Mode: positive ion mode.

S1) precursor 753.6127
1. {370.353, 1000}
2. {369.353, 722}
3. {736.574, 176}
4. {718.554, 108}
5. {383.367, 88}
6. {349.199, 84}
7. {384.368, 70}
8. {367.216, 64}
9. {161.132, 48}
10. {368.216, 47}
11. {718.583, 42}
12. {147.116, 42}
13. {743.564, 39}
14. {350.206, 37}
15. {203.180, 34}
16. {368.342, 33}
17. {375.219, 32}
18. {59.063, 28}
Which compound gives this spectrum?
Tentative composition C47H81N2O5+. Another ion of the same compound would help confirm this. It comes off at 7.6 min.

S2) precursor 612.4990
1. {369.351, 1000} <C27H45+>
2. {612.498, 240} <precursor>
3. {595.474, 104} <C39H63O4+>
4. {227.127, 80} <C12H19O4+>
5. {209.116, 49} <C12H17O3+>
6. {577.511, 48}
7. {233.225, 25}
8. {259.243, 25}
9. {161.130, 23}
10. {215.176, 21}
Best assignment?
Tentative composition C39H66NO4+. Class: Steroids and steroid derivatives. It comes off at 7.4 min.

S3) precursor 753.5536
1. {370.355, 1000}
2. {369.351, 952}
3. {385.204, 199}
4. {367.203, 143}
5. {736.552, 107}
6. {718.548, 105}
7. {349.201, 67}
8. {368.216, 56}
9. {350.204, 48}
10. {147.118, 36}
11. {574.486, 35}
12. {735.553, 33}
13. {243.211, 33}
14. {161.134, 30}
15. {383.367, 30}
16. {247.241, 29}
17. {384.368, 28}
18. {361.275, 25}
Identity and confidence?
Ranked ion formulas (unconfirmed): C42H78N2O7P+ 0.18. It comes off at 7.4 min.

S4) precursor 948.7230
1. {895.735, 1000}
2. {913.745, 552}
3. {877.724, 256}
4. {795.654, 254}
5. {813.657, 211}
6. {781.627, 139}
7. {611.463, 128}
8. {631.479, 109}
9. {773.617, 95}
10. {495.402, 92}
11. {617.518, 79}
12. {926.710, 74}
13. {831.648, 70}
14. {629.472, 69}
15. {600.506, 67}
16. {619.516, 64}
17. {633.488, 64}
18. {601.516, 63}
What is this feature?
Tentative composition C52H100NO13+. What was isolated is the M+2 isotope of that ion. It comes off at 7.6 min.

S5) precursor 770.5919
1. {770.594, 1000} <precursor>
2. {369.352, 549} <C27H45+>
3. {761.584, 119}
4. {184.073, 112} <C9H12O4+•>
5. {762.591, 98}
6. {760.582, 56}
7. {735.559, 52} <C47H75O6+>
8. {763.597, 38}
9. {349.202, 32} <C20H29O5+>
10. {367.211, 30} <C20H31O6+>
11. {185.076, 27}
12. {753.561, 24}
13. {717.546, 20}
14. {385.224, 18}
15. {331.189, 17}
16. {367.337, 17}
17. {370.354, 16}
18. {161.132, 16}
Annotation?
Ion C47H80NO7+, likely [M+NH4]+ of C47H76O7; structure open. Class: Steroids and steroid derivatives. It comes off at 6.7 min.

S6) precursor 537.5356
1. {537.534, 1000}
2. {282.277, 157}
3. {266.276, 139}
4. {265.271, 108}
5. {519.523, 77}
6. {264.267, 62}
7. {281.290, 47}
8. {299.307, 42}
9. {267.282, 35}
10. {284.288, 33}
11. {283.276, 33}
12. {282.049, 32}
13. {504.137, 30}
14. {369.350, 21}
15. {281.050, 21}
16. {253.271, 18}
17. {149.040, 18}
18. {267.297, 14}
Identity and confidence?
Tentative composition C34H69N2O2+. The call may need more than this one scan. It comes off at 7.2 min.

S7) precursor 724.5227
1. {724.527, 1000} <precursor>
2. {361.275, 288} <C23H37O3+>
3. {364.261, 157} <C18H39NO4P+>
4. {583.507, 77} <C39H67O3+>
5. {583.532, 45}
6. {666.521, 27} <C39H73NO5P+>
7. {484.284, 25} <C25H43NO6P+>
8. {203.181, 21} <C15H23+>
9. {269.226, 20} <C20H29+>
10. {369.354, 19} <C27H45+>
11. {438.300, 14} <C21H45NO6P+>
12. {279.269, 13} <C19H35O+>
13. {133.100, 12}
14. {706.534, 11}
15. {370.348, 11}
16. {689.531, 10}
17. {161.133, 9}
18. {135.125, 8}
Best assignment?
Tentatively the lipid PE O-36:5 (C41H74NO7P, [M+H]+). It comes off at 6.8 min.

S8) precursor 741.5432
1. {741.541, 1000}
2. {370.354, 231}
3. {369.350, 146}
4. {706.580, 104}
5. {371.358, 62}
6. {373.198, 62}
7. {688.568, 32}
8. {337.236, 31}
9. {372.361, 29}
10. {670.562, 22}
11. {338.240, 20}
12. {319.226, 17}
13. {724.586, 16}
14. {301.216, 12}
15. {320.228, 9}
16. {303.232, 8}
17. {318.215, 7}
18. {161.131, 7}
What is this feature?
Ion formula C47H74NaO5+; adduct and structure open. Another ion of the same compound would help confirm this. It comes off at 7.4 min.

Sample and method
Source: Rattus norvegicus
Treatment: caloric restriction 40%
Time: 52 weeks of diet
Method: reversed phase LC-QTOF
Feeding state: Fast
Genotype: low capacity runner
Material: plasma
Project: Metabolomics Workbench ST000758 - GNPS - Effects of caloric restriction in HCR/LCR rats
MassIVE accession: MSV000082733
